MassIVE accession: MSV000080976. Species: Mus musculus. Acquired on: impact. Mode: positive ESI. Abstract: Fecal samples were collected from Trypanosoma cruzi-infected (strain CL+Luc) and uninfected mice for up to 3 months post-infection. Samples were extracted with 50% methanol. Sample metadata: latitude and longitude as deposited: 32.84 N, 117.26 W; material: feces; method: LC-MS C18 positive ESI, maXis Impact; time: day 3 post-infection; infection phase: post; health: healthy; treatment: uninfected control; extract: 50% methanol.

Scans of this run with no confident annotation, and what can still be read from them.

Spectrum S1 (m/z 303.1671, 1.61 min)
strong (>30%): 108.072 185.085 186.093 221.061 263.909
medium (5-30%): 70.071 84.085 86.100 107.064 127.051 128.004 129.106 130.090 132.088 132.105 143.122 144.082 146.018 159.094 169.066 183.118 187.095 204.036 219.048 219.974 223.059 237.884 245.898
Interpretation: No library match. No formula scored well.

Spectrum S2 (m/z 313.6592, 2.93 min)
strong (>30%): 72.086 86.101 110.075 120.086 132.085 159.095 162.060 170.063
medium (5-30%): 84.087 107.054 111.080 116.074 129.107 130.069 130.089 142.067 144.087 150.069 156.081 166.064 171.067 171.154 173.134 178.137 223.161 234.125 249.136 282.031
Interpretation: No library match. No formula scored well.

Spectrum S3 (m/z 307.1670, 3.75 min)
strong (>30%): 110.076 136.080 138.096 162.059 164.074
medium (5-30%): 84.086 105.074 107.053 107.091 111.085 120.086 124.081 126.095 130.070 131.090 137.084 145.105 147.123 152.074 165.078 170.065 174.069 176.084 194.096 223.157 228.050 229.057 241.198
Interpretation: Ion formula C16H23N2O4+; adduct and structure open. A better scan would help confirm this. Some main peaks are unassigned, so the spectrum may be mixed.

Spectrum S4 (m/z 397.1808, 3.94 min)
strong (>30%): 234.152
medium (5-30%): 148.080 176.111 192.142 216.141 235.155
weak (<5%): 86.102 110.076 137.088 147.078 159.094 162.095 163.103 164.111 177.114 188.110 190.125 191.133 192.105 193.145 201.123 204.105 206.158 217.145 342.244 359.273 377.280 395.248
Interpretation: Tentative composition C19H29N2O5S+.
Peak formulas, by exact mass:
148.080 C6H14NOS+
176.111 C8H18NOS+
192.142 C9H22NOS+
216.141 C14H18NO+
234.152 C14H20NO2+

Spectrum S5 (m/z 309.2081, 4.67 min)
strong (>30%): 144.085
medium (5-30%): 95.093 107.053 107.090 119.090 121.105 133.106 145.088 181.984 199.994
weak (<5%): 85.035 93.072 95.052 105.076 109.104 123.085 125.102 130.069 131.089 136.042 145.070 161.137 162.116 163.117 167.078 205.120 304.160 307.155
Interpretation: Tentative composition C18H29O4+. This spectrum alone may not be enough to confirm it. Some main peaks are unassigned, so the spectrum may be mixed.

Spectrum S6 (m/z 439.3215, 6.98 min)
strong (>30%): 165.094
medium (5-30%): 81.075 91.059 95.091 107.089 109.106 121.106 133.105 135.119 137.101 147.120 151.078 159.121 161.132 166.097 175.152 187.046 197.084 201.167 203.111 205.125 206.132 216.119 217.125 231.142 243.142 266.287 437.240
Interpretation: Tentative composition C29H43O3+. Some main peaks are unassigned, so the spectrum may be mixed.

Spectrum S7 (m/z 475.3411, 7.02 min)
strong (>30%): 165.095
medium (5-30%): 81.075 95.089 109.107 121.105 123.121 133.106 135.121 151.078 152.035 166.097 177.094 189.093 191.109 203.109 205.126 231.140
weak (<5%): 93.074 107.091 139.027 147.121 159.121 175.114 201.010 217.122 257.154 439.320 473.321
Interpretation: Likely formula C29H46O5 ([M+H]+, ion C29H47O5+). Some main peaks are unassigned, so the spectrum may be mixed.

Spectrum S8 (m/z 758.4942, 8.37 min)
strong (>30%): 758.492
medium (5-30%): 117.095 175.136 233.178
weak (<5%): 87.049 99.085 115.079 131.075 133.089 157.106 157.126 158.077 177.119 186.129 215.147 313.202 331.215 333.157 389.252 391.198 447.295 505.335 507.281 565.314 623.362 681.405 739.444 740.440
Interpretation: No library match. No formula scored well.

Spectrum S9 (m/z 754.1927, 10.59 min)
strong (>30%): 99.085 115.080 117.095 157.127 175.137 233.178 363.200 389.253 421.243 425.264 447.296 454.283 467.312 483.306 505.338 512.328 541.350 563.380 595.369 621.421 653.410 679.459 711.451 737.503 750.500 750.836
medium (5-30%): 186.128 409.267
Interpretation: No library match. No formula scored well.
